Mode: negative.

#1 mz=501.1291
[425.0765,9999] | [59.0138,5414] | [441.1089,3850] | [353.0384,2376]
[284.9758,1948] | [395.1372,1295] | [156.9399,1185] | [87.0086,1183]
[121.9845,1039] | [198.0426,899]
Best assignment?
Neutral losses: C2H4O2 to 441.1089. Formula: undetermined. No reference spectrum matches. The spectrum may be mixed. It comes off at 240 s. CE 30.

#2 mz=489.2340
[59.0139,9999] <C2H3O2-> | [143.0720,2859] <C7H11O3-> | [58.8310,2798] | [281.2488,2663] <C18H33O2->
[83.2768,2004]
What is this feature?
Ion formula probably C23H37O11-. A better scan would help confirm this. The spectrum may be mixed. It comes off at 240 s. CE 30.

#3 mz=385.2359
[303.2330,9999] <C20H31O2- (C4H2O2 lost)> | [59.0138,9765] <C2H3O2-> | [178.2779,702] | [173.1824,672]
[60.1066,648] | [54.7322,640]
Best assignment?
Ion formula probably C24H33O4-. The spectrum may be mixed. It comes off at 241 s. CE 30.

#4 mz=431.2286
[121.0658,9999] <C8H9O-> | [59.0137,1608] <C2H3O2-> | [395.2963,1417] | [413.3082,1203]
[139.0767,709] <C8H11O2-> | [315.2701,581] | [87.0089,566] <C3H3O3-> | [101.0608,454] <C5H9O2->
[275.2398,418]
Best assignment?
Ion formula probably C21H35O9-. A better scan would help confirm this. The spectrum may be mixed. It comes off at 241 s. CE 30.

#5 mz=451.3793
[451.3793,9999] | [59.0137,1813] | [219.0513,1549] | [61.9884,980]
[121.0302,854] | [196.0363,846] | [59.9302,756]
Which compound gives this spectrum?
Composition C28H51O4-; not identified further. A better scan would help confirm this. The spectrum may be mixed. It comes off at 241 s. CE 30.

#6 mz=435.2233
[59.0139,9999] <C2H3O2-> | [255.2329,7245] <C16H31O2- (C4H4O8 lost)> | [419.1197,5473] | [97.0659,4852] <C6H9O->
[247.0385,4501] | [152.1368,4319]
What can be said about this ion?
Ion formula probably C20H35O10-. A better scan would help confirm this. The spectrum may be mixed. It comes off at 241 s. CE 30.

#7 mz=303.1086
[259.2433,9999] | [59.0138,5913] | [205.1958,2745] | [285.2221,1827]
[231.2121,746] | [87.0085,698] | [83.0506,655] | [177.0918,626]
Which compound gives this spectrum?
Composition C13H19O8-; not identified further. Another ion of the same compound would help confirm this. The spectrum may be mixed. It comes off at 241 s. CE 30.

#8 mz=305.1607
[59.0138,9999] <C2H3O2-> | [141.0172,3576] | [119.9210,2337] | [113.0606,2218] <C6H9O2- (C8H16O5 lost)>
[57.0349,2160] <C3H5O-> | [58.8943,2160] | [99.0456,2074] <C5H7O2-> | [111.0463,1907]
Which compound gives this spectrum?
Ion formula probably C14H25O7-. A better scan would help confirm this. The spectrum may be mixed. It comes off at 242 s. CE 30.

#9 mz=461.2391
[59.0138,9999] <C2H3O2-> | [255.2336,3569] <C16H31O2-> | [113.0607,1012] <C6H9O2-> | [163.0619,971] <C6H11O5->
[99.0455,825] <C5H7O2-> | [306.3644,594] | [322.3263,588] | [57.0347,565] <C3H5O->
Which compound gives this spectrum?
Ion formula probably C22H37O10-. Another ion of the same compound would help confirm this. The spectrum may be mixed. It comes off at 242 s. CE 30.

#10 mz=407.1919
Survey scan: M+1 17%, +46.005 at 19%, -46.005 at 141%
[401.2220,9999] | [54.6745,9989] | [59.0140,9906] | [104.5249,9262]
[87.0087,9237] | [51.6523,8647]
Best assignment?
Composition C18H31O10-; not identified further. Much of the strong signal is not assigned to this ion. It comes off at 242 s. CE 30.

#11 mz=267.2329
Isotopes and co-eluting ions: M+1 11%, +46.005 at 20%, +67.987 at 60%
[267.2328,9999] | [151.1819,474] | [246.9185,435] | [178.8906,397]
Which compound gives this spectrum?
Composition C17H31O2-; not identified further. A better scan would help confirm this. It comes off at 242 s. CE 30.

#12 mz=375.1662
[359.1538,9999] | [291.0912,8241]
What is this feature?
Ion formula probably C17H27O9-. Another ion of the same compound would help confirm this. Much of the strong signal is not assigned to this ion. The spectrum may be mixed. It comes off at 243 s. CE 30.

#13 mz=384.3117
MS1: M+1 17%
[303.2328,9999] <C20H31O2- (C2H11NO2 lost)> | [59.0138,4011] <C2H3O2-> | [259.2434,1049] <C19H31- (C3H11NO4 lost)> | [72.0528,630]
[107.0519,621] | [325.9281,580] | [354.9713,570]
Which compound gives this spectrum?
Composition C22H42NO4-; not identified further. A better scan would help confirm this. It comes off at 243 s. CE 30.

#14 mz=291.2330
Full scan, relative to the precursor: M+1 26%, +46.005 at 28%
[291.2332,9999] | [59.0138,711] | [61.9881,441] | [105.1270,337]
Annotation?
Composition C19H31O2-; not identified further. A better scan would help confirm this. It comes off at 243 s. CE 30.

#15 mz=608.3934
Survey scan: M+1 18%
[309.2802,9999] <C20H37O2-> | [534.3555,4357] <C27H53NO7P- (C3H6O2 lost)> | [224.0699,718] <C7H15NO5P-> | [256.3036,429]
[307.0789,402]
What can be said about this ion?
Tentatively the lipid LPC 20:1 or its isomer PC O-20:1 (C28H56NO7P, [M+CH3COO]-). It comes off at 243 s. CE 30.

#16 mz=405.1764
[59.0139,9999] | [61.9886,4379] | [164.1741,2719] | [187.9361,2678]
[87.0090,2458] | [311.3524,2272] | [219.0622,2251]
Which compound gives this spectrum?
Ion formula probably C18H29O10-. A better scan would help confirm this. The spectrum may be mixed. It comes off at 243 s. CE 30.

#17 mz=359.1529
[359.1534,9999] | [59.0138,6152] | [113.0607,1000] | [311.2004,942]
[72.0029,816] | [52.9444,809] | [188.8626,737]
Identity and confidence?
Ion formula probably C17H25O8-. The selected precursor is its M+2 isotope peak. The spectrum may be mixed. It comes off at 243 s. CE 30.

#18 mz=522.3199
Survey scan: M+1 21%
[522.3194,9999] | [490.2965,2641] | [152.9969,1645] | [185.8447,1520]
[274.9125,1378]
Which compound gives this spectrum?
Ion formula probably C25H49NO8P-. A better scan would help confirm this. It comes off at 243 s. CE 30.

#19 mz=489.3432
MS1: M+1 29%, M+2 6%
[59.0138,9999] <C2H3O2-> | [281.2487,2724] <C18H33O2->
What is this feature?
Ion formula probably C26H49O8-. A better scan would help confirm this. It comes off at 244 s. CE 30.

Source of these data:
Acquired on: Thermo Orbitrap ID-X Tribrid
Run type: pooled QC
Method: negative mode lipidomics, C18
Sample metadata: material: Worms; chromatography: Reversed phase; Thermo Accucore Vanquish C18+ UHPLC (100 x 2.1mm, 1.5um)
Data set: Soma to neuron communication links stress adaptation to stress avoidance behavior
